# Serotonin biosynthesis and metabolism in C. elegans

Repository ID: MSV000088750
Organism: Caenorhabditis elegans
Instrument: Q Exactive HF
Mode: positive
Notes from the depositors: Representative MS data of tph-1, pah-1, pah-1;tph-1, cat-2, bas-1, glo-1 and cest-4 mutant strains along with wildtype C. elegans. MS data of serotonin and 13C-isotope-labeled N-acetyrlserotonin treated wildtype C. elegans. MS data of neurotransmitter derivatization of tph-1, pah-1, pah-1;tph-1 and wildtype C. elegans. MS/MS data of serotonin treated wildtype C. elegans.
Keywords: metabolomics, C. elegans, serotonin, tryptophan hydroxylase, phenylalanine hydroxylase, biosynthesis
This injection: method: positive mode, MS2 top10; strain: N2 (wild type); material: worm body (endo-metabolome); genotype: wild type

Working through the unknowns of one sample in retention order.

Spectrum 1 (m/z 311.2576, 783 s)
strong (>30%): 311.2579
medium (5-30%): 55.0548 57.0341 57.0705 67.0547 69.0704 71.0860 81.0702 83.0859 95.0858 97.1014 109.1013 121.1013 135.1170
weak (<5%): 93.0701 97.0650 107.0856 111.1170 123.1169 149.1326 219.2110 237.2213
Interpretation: Tentatively the lipid MG 16:1 (C19H36O4, [M+H-H2O]+). Confidence 0.53.
Annotated peaks: 311.2579 precursor; 237.2213 C16H29O+ (loss of C3H6O2); 219.2110 C16H27+ (loss of C3H8O3); 149.1326 C11H17+; 135.1170 C10H15+; 123.1169 C9H15+; 121.1013 C9H13+; 111.1170 C8H15+; 109.1013 C8H13+; 107.0856 C8H11+; 97.1014 C7H13+; 97.0650 C6H9O+; 95.0858 C7H11+; 93.0701 C7H9+; 83.0859 C6H11+; 81.0702 C6H9+; 71.0860 C5H11+; 69.0704 C5H9+; 67.0547 C5H7+; 57.0705 C4H9+; 57.0341 C3H5O+; 55.0548 C4H7+

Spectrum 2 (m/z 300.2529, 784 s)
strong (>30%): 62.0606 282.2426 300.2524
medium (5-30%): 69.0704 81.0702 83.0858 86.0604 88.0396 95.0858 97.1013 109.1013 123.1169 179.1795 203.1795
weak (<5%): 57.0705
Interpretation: Tentatively the lipid NAE 15:1;O (C17H33NO3, [M+H]+). Confidence 0.72.
Annotated peaks: 300.2524 precursor; 282.2426 C17H32NO2+ (loss of H2O); 203.1795 C15H23+ (loss of C2H11NO3); 179.1795 C13H23+; 123.1169 C9H15+; 109.1013 C8H13+; 97.1013 C7H13+; 95.0858 C7H11+; 88.0396 C3H6NO2+; 86.0604 C4H8NO+; 83.0858 C6H11+; 81.0702 C6H9+; 69.0704 C5H9+; 62.0606 C2H8NO+; 57.0705 C4H9+

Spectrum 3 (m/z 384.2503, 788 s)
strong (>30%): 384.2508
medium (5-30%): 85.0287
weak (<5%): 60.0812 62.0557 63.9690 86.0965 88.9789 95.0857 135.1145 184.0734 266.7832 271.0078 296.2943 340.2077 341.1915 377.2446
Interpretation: By mass alone: 95.0857 C7H11+, 86.0965 C5H12N+, 85.0287 C4H5O2+, 60.0812 C3H10N+. Possible markers: 85.0287 (the acylcarnitine marker). Candidate ion formulas, none certain: C17H39NO6P+ (48% of fragment height).

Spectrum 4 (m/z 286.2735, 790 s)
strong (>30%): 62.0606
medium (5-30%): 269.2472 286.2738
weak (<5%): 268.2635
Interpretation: Ion C17H36NO2+, likely [M+H]+ of C17H35NO2; structure open. Class: Organonitrogen compounds. Confidence 1.00.
Structure candidates for C17H35NO2 [M+H]+, most likely first: Pentadecanoyl Ethanolamide, CCCCCCCCCCCCCCC(=O)NCCO (0.30); not listed (0.70)
Annotated peaks: 286.2738 precursor; 269.2472 C17H33O2+ (loss of NH3); 268.2635 C17H34NO+ (loss of H2O); 62.0606 C2H8NO+

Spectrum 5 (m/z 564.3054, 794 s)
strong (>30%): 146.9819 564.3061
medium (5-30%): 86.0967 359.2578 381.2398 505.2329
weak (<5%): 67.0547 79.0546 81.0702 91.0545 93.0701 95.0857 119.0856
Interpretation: Likely the lipid LPC 20:5 (C28H48NO7P, [M+Na]+). Confidence 0.81.
Annotated peaks: 564.3061 precursor; 505.2329 C25H39NaO7P+ (loss of C3H9N); 359.2578 C23H35O3+; 146.9819 C2H5NaO4P+; 119.0856 C9H11+; 95.0857 C7H11+; 93.0701 C7H9+; 91.0545 C7H7+; 86.0967 C5H12N+; 81.0702 C6H9+; 79.0546 C6H7+; 67.0547 C5H7+

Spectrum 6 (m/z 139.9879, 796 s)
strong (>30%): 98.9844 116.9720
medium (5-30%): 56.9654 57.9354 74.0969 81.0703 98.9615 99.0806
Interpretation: Reads as inorganic or metal-containing ion. Confidence 0.80.

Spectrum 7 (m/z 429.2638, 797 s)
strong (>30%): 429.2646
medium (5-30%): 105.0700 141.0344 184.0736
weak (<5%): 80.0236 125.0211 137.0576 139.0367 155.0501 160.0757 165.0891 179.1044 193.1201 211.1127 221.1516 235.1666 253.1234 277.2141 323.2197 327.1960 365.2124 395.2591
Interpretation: By mass alone: 105.0700 C8H9+.

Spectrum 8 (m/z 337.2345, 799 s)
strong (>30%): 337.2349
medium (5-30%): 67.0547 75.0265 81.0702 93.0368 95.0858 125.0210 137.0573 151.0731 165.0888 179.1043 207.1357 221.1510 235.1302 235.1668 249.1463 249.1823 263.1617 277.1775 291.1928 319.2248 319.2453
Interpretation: Losses from the precursor: H2O to 319.2248, C2H6O to 291.1928. By mass alone: 95.0858 C7H11+, 81.0702 C6H9+, 67.0547 C5H7+.

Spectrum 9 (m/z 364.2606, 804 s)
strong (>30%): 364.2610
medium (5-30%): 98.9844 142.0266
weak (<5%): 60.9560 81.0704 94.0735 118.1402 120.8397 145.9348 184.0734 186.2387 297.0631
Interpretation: By mass alone: 81.0704 C6H9+. Candidate ion formulas, none certain: C18H39NO4P+ (46% of fragment height).

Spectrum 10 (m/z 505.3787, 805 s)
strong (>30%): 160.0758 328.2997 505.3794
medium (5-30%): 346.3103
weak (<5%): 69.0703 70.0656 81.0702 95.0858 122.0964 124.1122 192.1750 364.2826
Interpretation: Tentative composition C33H49N2O2+. Confidence 0.59.
Annotated peaks: 505.3794 precursor; 346.3103 C23H40NO+; 328.2997 C23H38N+; 192.1750 C13H22N+; 160.0758 C10H10NO+; 124.1122 C8H14N+; 122.0964 C8H12N+; 95.0858 C7H11+; 81.0702 C6H9+; 70.0656 C4H8N+; 69.0703 C5H9+

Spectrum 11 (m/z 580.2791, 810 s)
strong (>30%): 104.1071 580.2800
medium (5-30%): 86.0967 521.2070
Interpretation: Tentatively the lipid LPC 20:5 (C28H48NO7P, [M+K]+). Confidence 0.60.
Annotated peaks: 580.2800 precursor; 521.2070 C25H39KO7P+ (loss of C3H9N); 104.1071 C5H14NO+; 86.0967 C5H12N+

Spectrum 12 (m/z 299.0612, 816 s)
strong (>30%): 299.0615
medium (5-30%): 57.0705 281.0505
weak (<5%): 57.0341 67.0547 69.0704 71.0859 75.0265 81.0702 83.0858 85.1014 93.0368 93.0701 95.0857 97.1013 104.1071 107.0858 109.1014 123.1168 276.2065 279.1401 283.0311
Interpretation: Losses from the precursor: H2O to 281.0505. By mass alone: 97.1013 C7H13+, 95.0857 C7H11+, 93.0701 C7H9+, 85.1014 C6H13+, 83.0858 C6H11+, 81.0702 C6H9+, 71.0859 C5H11+, 69.0704 C5H9+, 67.0547 C5H7+, 57.0705 C4H9+, 57.0341 C3H5O+.

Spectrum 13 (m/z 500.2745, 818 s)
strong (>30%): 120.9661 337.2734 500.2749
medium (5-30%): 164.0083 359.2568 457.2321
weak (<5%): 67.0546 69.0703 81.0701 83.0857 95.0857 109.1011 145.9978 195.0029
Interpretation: The ion is C23H44NNaO7P+. Class: Glycerophospholipids. Confidence 1.00.
Annotated peaks: 500.2749 precursor; 457.2321 C21H39NaO7P+ (loss of C2H5N); 359.2568 C21H36NaO3+; 337.2734 C21H37O3+; 195.0029 C3H9NaO6P+; 164.0083 C2H8NNaO4P+; 145.9978 C2H6NNaO3P+; 109.1011 C8H13+; 95.0857 C7H11+; 83.0857 C6H11+; 81.0701 C6H9+; 69.0703 C5H9+; 67.0546 C5H7+

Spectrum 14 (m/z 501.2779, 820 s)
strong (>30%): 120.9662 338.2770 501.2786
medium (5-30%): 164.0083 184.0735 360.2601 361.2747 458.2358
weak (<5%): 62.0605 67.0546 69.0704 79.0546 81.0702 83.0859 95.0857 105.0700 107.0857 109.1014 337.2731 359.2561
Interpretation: The ion is C23H44NNaO7P+. What was isolated is the M+1 isotope of that ion.

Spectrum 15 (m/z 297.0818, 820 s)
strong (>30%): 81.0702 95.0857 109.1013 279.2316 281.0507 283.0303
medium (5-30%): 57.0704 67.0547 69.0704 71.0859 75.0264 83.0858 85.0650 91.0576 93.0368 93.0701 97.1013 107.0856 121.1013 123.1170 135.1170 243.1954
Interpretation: By mass alone: 95.0857 C7H11+, 93.0701 C7H9+, 85.0650 C5H9O+, 83.0858 C6H11+, 81.0702 C6H9+, 71.0859 C5H11+, 69.0704 C5H9+, 67.0547 C5H7+, 57.0704 C4H9+.

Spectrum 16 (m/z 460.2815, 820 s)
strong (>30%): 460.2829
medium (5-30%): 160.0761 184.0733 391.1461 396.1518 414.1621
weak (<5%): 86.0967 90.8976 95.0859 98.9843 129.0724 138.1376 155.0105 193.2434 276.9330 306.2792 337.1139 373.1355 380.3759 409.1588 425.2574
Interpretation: By mass alone: 95.0859 C7H11+, 86.0967 C5H12N+.

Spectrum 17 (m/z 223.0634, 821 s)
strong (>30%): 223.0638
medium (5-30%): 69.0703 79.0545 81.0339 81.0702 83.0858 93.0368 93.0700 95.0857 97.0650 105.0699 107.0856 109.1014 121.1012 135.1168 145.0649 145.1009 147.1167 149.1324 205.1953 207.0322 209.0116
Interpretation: By mass alone: 107.0856 C8H11+, 105.0699 C8H9+, 97.0650 C6H9O+, 95.0857 C7H11+, 93.0700 C7H9+, 83.0858 C6H11+, 81.0702 C6H9+, 81.0339 C5H5O+, 79.0545 C6H7+, 69.0703 C5H9+.

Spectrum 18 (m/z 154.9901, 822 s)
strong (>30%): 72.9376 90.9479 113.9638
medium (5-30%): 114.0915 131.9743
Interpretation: Reads as inorganic or metal-containing ion. Confidence 0.80.

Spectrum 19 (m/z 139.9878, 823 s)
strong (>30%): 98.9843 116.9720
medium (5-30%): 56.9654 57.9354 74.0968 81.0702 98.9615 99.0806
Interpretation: Reads as inorganic or metal-containing ion. Confidence 0.80.

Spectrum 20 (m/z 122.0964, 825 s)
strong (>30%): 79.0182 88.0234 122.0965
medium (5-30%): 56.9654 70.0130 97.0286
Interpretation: Tentative composition C8H12N+. This spectrum alone may not be enough to confirm it. Much of the strong signal is not assigned to this ion.

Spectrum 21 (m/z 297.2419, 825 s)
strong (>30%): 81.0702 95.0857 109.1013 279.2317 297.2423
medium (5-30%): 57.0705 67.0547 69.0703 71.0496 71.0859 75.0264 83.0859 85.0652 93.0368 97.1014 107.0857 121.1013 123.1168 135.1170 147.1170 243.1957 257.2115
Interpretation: Tentatively the lipid FA 18:2;O (C18H32O3, [M+H]+). Confidence 0.53.
Annotated peaks: 297.2423 precursor; 279.2317 C18H31O2+ (loss of H2O); 257.2115 C15H29O3+ (loss of C3H4); 243.1957 C14H27O3+ (loss of C4H6); 147.1170 C11H15+; 135.1170 C10H15+; 123.1168 C9H15+; 121.1013 C9H13+; 109.1013 C8H13+; 107.0857 C8H11+; 97.1014 C7H13+; 95.0857 C7H11+; 85.0652 C5H9O+; 83.0859 C6H11+; 81.0702 C6H9+; 71.0859 C5H11+; 71.0496 C4H7O+; 69.0703 C5H9+; 67.0547 C5H7+; 57.0705 C4H9+

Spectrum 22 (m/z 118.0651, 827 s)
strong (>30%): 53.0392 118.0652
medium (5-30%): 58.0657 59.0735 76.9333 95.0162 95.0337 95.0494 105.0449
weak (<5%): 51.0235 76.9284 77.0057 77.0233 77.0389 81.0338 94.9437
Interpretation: The ion is C8H8N+.
